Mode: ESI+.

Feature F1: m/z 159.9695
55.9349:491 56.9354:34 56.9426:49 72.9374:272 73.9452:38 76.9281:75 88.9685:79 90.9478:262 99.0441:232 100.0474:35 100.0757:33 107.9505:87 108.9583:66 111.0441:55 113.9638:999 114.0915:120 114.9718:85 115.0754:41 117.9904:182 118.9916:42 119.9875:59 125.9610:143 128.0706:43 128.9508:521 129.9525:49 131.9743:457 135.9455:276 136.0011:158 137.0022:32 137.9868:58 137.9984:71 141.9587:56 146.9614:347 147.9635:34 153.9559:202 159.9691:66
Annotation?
Likely inorganic or metal-containing ion. RT = 0.9 min

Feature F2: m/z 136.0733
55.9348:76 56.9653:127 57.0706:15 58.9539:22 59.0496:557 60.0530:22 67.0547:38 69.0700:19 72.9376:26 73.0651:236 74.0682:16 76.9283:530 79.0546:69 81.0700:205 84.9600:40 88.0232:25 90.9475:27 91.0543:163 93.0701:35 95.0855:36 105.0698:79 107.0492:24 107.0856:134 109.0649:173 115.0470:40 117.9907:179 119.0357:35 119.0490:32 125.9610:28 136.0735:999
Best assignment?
Ion formula C6H11NNaO+; adduct and structure open. Another ion of the same compound would help confirm this. RT = 0.9 min

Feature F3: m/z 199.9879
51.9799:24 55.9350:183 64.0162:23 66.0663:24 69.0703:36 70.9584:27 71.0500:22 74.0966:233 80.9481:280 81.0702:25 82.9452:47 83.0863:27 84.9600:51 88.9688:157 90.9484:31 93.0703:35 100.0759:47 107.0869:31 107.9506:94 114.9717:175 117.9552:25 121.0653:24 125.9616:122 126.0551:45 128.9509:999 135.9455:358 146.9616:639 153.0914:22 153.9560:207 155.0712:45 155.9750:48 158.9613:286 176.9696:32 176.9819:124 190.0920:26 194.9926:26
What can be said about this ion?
Likely inorganic or metal-containing ion. RT = 0.9 min

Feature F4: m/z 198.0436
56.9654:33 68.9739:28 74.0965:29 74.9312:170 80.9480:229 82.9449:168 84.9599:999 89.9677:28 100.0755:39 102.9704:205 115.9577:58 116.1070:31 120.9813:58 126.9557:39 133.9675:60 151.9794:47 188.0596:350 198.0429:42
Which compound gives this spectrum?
Probably not a sample metabolite as such: calcium adduct ion, CaC7H12NO3+. RT = 1.0 min

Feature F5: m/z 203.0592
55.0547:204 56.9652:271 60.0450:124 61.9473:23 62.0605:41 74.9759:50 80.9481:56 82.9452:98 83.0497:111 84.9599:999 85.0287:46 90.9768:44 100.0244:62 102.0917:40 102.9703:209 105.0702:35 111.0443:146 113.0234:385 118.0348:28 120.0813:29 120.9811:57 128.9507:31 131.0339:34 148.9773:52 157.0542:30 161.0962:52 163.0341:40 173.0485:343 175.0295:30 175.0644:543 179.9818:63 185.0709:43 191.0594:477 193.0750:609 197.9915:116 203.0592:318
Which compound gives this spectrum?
Probably not a sample metabolite as such: calcium adduct ion, CaC7H15O4+. This scan alone may not settle the call. RT = 1.0 min

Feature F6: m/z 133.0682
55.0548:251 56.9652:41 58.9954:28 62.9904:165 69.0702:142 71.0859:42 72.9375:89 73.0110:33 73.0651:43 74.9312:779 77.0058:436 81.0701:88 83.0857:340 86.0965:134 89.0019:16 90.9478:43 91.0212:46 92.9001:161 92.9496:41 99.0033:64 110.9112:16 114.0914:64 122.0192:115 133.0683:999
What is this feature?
Mass differences fit C4H8 to 77.0058. Fragments with one fitting formula: 83.0857 C6H11+, 73.0651 C4H9O+, 71.0859 C5H11+, 69.0702 C5H9+, 55.0548 C4H7+. RT = 1.0 min

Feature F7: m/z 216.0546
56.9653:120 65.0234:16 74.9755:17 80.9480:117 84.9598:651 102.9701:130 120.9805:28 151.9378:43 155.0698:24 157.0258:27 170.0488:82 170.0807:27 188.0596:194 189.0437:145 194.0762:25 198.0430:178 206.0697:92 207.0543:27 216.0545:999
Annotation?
Probably not a sample metabolite as such: calcium adduct ion, CaC7H14NO4+. RT = 1.0 min

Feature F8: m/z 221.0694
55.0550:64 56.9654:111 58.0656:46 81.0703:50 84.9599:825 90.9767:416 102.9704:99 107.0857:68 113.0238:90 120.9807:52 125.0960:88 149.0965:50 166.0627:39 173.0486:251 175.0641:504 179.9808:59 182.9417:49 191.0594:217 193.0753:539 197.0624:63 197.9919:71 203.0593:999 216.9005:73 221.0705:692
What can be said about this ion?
Probably not a sample metabolite as such: calcium adduct ion, CaC7H17O5+. This scan alone may not settle the call. RT = 1.0 min

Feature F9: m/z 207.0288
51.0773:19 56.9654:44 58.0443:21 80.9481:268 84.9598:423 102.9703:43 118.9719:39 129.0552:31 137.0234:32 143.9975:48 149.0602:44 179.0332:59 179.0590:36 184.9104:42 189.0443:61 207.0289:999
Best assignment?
Ion C10H7O5+, likely [M+H]+ of C10H6O5; structure open. RT = 1.0 min

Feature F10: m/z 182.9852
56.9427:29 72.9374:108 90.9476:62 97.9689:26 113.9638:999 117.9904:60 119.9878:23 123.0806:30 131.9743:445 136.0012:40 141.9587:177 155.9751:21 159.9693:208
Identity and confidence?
Likely inorganic or metal-containing ion. RT = 1.0 min

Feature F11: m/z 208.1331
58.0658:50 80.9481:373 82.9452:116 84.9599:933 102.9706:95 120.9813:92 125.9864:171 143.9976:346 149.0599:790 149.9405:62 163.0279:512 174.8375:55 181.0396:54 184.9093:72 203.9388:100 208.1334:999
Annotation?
Ion formula probably C12H18NO2+. Much of the strong signal is not assigned to this ion. RT = 1.1 min

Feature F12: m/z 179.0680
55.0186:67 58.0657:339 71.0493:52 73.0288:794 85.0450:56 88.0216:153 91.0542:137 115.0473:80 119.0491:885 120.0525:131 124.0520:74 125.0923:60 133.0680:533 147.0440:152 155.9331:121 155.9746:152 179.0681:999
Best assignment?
Ion formula probably C8H12NaO3+. Another ion of the same compound would help confirm this. RT = 1.1 min.
Fragment ions: 55.0186: C3H3O+ (C5H9NaO2 lost) | 71.0493: C4H7O+ (C4H5NaO2 lost) | 73.0288: C3H5O2+ (C5H7NaO lost) | 91.0542: C7H7+ (CH5NaO3 lost) | 119.0491: C8H7O+ (H5NaO2 lost) | 179.0681: C8H12NaO3+ precursor

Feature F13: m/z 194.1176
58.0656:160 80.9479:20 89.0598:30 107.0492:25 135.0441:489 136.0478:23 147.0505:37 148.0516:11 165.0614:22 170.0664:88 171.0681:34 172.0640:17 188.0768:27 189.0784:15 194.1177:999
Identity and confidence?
Ion formula C11H16NO2+; adduct and structure open. This scan alone may not settle the call. RT = 1.1 min.
Fragment ions: 58.0656: C3H8N+ (C8H8O2 lost) | 107.0492: C7H7O+ (C4H9NO lost) | 135.0441: C8H7O2+ (C3H9N lost) | 194.1177: C11H16NO2+ precursor
Candidates for C11H15NO2 [M+H]+, with the chance of each: 3,4-Methylenedioxy-N-methylamphetamine (MDMA), CNC(C)Cc1ccc2c(c1)OCO2 15% | 1-(1,3-benzodioxol-4-yl)-N-methylpropan-2-amine, CNC(C)Cc1cccc2c1OCO2 5% | 1,3-Benzodioxolylbutanamine, CCC(N)Cc1ccc2c(c1)OCO2 4% | other 76%

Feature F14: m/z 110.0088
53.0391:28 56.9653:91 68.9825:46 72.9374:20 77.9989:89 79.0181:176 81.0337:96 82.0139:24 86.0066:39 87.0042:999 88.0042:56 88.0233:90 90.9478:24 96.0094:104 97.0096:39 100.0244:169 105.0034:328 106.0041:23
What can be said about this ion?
Probably not a sample metabolite as such: magnesium adduct ion, MgC3H4NO2+. RT = 1.1 min

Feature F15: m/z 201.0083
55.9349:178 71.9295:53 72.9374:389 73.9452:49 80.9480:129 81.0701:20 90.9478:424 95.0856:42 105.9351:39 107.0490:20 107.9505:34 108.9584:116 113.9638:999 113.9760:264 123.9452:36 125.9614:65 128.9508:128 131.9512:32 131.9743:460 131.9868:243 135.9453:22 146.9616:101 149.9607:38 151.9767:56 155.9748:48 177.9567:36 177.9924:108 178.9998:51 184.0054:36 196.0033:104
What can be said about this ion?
Likely inorganic or metal-containing ion. RT = 1.1 min

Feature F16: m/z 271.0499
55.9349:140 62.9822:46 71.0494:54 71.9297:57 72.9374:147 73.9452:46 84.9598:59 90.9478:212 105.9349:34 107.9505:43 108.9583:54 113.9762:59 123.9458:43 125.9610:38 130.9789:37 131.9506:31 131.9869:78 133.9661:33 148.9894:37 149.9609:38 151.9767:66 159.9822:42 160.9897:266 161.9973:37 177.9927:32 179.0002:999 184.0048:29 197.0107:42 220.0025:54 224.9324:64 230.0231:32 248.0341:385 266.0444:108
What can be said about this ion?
Probably not a sample metabolite as such: iron adduct ion, FeC10H17NO4+. RT = 1.1 min

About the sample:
Source given for the study: environmental samples
Instrument: Q Exactive
Preparation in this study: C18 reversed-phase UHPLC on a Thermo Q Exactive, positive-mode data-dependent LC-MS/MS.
Study design: Untargeted LC-MS/MS metabolomics of environmental samples from the Earth Microbiome Project 500 (EMP500) sample set. The runs are samples spread over plates, plus blanks, washes and standard mixes.
Sample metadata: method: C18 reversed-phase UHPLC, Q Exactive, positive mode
Title: EMP 500 Metabolomics
Keywords: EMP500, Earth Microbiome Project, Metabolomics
